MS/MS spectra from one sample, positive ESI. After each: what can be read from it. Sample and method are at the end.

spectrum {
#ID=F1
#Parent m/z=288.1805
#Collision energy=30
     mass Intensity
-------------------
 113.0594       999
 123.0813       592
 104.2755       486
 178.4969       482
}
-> Tentative composition C14H26NO5+. Another ion of the same compound would help confirm this. Elutes at 1630 s.

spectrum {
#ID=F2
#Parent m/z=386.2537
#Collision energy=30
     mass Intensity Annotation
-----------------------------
  88.1121       999 C5H14N+
 281.5914       269
 102.1275       245 C6H16N+
  97.0645       244  C6H9O+
  81.5976       230
  97.2508       222
  53.7231       215
}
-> Tentative composition C20H36NO6+. This scan alone may not settle the call. Confidence 0.88. The spectrum may be mixed. Elutes at 1631 s.

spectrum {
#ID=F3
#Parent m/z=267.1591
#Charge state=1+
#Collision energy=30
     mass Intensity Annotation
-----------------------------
 123.0804       999 C8H11O+
 124.8547       789
}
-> Composition C15H23O4+; not identified further. This scan alone may not settle the call. Confidence 0.95. Elutes at 1631 s.

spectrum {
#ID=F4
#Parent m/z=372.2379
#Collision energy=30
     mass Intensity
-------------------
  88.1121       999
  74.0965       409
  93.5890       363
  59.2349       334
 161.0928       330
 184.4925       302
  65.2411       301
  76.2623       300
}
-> Tentative composition C19H34NO6+. This scan alone may not settle the call. Some main peaks are unassigned, so the spectrum may be mixed. The spectrum may be mixed. Elutes at 1631 s.

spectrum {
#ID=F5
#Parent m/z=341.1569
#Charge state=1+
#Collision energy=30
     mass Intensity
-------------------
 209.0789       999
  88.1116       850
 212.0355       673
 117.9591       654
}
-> Tentative composition C15H26NaO7+. Another ion of the same compound would help confirm this. Some main peaks are unassigned, so the spectrum may be mixed. The spectrum may be mixed. Elutes at 1631 s.

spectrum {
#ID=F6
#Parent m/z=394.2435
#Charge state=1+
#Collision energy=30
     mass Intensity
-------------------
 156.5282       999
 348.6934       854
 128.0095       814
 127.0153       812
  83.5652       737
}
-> Tentative composition C18H36NO8+. Another ion of the same compound would help confirm this. Some main peaks are unassigned, so the spectrum may be mixed. Elutes at 1631 s.

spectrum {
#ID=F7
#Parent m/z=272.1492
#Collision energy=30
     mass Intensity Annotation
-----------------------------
 167.1072       999 C10H15O2+
 111.0446       622 C6H7O2+
  63.7625       289
 164.0227       282
  54.1779       280
 118.6029       260
}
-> Tentative composition C13H22NO5+. Confidence 0.72. The spectrum may be mixed. Elutes at 1631 s.

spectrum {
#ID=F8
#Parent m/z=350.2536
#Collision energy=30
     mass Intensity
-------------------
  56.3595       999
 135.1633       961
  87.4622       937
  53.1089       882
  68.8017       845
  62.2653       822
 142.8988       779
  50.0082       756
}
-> Tentative composition C17H36NO6+. This scan alone may not settle the call. Some main peaks are unassigned, so the spectrum may be mixed. The spectrum may be mixed. Elutes at 1631 s.

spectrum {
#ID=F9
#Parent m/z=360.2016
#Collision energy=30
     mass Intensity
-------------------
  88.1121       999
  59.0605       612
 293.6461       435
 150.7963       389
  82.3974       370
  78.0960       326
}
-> Tentative composition C17H30NO7+. This scan alone may not settle the call. Some main peaks are unassigned, so the spectrum may be mixed. The spectrum may be mixed. Elutes at 1632 s.

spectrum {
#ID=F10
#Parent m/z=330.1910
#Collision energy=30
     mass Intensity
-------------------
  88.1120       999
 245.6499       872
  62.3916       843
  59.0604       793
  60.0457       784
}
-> Tentative composition C16H28NO6+. This scan alone may not settle the call. Some main peaks are unassigned, so the spectrum may be mixed. The spectrum may be mixed. Elutes at 1632 s.

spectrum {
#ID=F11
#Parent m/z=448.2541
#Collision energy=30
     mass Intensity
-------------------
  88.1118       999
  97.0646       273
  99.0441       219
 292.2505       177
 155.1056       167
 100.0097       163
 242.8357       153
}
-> By mass alone: 99.0441 C5H7O2+, 97.0646 C6H9O+, 88.1118 C5H14N+. Formula: undetermined. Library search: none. The spectrum may be mixed. Elutes at 1632 s.

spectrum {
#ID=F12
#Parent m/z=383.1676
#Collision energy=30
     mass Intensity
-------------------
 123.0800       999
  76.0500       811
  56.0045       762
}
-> Tentative composition C17H28NaO8+. Another ion of the same compound would help confirm this. The spectrum may be mixed. Elutes at 1632 s.

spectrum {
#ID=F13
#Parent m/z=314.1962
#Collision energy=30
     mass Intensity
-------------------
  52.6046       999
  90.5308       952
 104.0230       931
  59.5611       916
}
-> Tentative composition C16H28NO5+. This scan alone may not settle the call. Some main peaks are unassigned, so the spectrum may be mixed. Elutes at 1632 s.

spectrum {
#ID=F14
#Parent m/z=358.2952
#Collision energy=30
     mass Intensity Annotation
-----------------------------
  88.1120       999 C5H14N+
  74.0962       455 C4H12N+
  59.0603       448
 102.1275       410 C6H16N+
  68.0720       390
 130.9607       382
 230.1381       351 C11H20NO4+
}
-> Tentative composition C20H40NO4+. This scan alone may not settle the call. Confidence 0.88. The spectrum may be mixed. Elutes at 1633 s.

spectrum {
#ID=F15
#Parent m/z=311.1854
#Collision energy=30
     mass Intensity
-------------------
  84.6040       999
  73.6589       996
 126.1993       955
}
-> Tentative composition C17H27O5+. This scan alone may not settle the call. Some main peaks are unassigned, so the spectrum may be mixed. The spectrum may be mixed. Elutes at 1633 s.

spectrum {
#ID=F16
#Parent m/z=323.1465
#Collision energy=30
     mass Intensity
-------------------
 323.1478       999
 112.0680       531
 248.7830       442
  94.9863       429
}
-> Composition C15H24NaO6+; not identified further. Another ion of the same compound would help confirm this. Some main peaks are unassigned, so the spectrum may be mixed. Elutes at 1633 s.

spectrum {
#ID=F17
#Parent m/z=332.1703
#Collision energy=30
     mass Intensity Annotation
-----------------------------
  88.1120       999 C5H14N+
  54.0146       915
 167.1069       751 C10H15O2+
 153.8340       717
}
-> Tentative composition C15H26NO7+. This scan alone may not settle the call. Confidence 0.83. The spectrum may be mixed. Elutes at 1633 s.

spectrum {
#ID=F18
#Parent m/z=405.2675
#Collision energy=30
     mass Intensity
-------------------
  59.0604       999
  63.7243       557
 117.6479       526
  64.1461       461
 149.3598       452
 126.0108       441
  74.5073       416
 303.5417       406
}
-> Tentative composition C20H38NO7+. The selected precursor is its M+1 isotope peak. The spectrum may be mixed. Elutes at 1633 s.

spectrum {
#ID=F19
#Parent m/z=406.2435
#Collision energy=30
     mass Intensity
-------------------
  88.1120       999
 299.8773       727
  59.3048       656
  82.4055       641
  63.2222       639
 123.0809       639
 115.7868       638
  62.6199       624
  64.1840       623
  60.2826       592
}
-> Tentative composition C19H36NO8+. This scan alone may not settle the call. Some main peaks are unassigned, so the spectrum may be mixed. Elutes at 1633 s.

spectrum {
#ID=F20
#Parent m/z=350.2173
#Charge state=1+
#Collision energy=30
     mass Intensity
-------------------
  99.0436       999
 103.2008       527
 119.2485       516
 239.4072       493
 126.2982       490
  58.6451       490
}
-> Tentative composition C16H32NO7+. This scan alone may not settle the call. Some main peaks are unassigned, so the spectrum may be mixed. Elutes at 1633 s.

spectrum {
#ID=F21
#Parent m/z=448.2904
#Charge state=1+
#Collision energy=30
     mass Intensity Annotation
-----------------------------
  88.1121       999 C5H14N+
  99.0445       276 C5H7O2+
 111.0802       246 C7H11O+
  74.0963       213 C4H12N+
 113.0592       205 C6H9O2+
 245.2195       162
 121.1010       160  C9H13+
}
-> Tentative composition C22H42NO8+. Another ion of the same compound would help confirm this. Confidence 0.73. Elutes at 1633 s.

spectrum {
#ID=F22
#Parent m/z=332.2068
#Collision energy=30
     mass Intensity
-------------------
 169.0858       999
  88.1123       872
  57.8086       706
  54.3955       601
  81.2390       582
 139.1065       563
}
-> Tentative composition C16H30NO6+. This scan alone may not settle the call. Some main peaks are unassigned, so the spectrum may be mixed. Elutes at 1633 s.

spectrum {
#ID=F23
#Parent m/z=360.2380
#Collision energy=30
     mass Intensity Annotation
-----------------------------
  88.1120       999 C5H14N+
  74.0964       502 C4H12N+
  60.0806       442 C3H10N+
 229.9165       408
  97.0656       368  C6H9O+
}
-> Tentative composition C18H34NO6+. Confidence 0.64. The spectrum may be mixed. Elutes at 1633 s.

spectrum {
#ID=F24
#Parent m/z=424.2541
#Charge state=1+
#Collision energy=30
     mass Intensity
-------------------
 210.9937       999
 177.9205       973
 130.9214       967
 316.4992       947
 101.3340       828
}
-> Tentative composition C19H38NO9+. Another ion of the same compound would help confirm this. Some main peaks are unassigned, so the spectrum may be mixed. Elutes at 1633 s.

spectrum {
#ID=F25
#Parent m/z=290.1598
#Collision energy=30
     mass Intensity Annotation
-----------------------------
 169.0858       999 C9H13O3+
 227.1290       309
 127.0757       221 C7H11O2+
 198.0350       210
 229.9398       187
 162.9784       186
 263.0089       174
}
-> Composition C13H24NO6+; not identified further. This scan alone may not settle the call. Confidence 0.91. The spectrum may be mixed. Elutes at 1633 s.
Chance of each structure for C13H23NO6 [M+H]+: diethyl 2-[(2S)-4-methyl-1-nitropentan-2-yl]propanedioate, CCOC(=O)C(C(=O)OCC)C(CC(C)C)C[N+](=O)[O-] (0.15); other (0.85)

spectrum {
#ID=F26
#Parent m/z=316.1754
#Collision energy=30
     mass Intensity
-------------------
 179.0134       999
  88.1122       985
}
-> Tentative composition C15H26NO6+. This scan alone may not settle the call. The spectrum may be mixed. Elutes at 1633 s.

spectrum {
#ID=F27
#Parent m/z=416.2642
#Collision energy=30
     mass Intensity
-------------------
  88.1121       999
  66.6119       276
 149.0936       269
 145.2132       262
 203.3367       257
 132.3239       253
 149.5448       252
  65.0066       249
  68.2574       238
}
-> Tentative composition C21H38NO7+. This scan alone may not settle the call. Some main peaks are unassigned, so the spectrum may be mixed. The spectrum may be mixed. Elutes at 1634 s.

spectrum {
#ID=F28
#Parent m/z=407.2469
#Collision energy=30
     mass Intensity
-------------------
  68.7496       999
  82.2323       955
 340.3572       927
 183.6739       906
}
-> Tentative composition C19H36NO8+. The selected precursor is its M+1 isotope peak. Elutes at 1634 s.

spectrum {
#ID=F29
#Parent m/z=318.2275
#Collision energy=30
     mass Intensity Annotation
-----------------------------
  99.0439       999 C5H7O2+
  97.0646       883  C6H9O+
 113.0599       525 C6H9O2+
 157.0862       500 C8H13O3+
 101.0600       472 C5H9O2+
 123.0806       468 C8H11O+
 115.0755       466 C6H11O2+
 111.0798       347 C7H11O+
  59.0493       307  C3H7O+
  82.9503       286
}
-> Tentative composition C16H32NO5+. Confidence 0.83. The spectrum may be mixed. Elutes at 1634 s.

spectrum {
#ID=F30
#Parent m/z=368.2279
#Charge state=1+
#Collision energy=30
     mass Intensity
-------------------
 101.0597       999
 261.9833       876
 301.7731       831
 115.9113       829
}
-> Tentative composition C16H34NO8+. Another ion of the same compound would help confirm this. Some main peaks are unassigned, so the spectrum may be mixed. Elutes at 1634 s.

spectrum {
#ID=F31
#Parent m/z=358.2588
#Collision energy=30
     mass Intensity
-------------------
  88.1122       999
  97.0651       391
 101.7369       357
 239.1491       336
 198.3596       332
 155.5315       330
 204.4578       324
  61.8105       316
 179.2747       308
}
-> Tentative composition C19H36NO5+. Some main peaks are unassigned, so the spectrum may be mixed. The spectrum may be mixed. Elutes at 1634 s.

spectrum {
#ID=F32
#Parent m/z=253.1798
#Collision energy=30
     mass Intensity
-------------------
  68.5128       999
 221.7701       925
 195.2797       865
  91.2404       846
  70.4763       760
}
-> Tentative composition C15H25O3+. This scan alone may not settle the call. Some main peaks are unassigned, so the spectrum may be mixed. The spectrum may be mixed. Elutes at 1634 s.

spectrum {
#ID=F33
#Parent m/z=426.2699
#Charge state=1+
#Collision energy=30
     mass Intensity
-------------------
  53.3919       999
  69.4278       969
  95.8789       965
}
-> Tentative composition C19H40NO9+. Another ion of the same compound would help confirm this. Some main peaks are unassigned, so the spectrum may be mixed. The spectrum may be mixed. Elutes at 1634 s.

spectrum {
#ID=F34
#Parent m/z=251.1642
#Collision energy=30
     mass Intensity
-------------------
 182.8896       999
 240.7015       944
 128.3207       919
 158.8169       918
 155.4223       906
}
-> Tentative composition C15H23O3+. This scan alone may not settle the call. Some main peaks are unassigned, so the spectrum may be mixed. The spectrum may be mixed. Elutes at 1634 s.

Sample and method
Source: Caenorhabditis elegans
Instrument: Thermo Orbitrap ID-X Tribrid
This injection: medium: NGM plates with OP50, 51 mM NaCl; time: day 1 adult; genotype: osm-8(dr170) mutant; method: positive mode lipidomics, C18; material: whole worms (day 1 adults); chromatography: Reversed phase; Thermo Accucore Vanquish C18+ UHPLC (100 x 2.1mm, 1.5um)
Dataset: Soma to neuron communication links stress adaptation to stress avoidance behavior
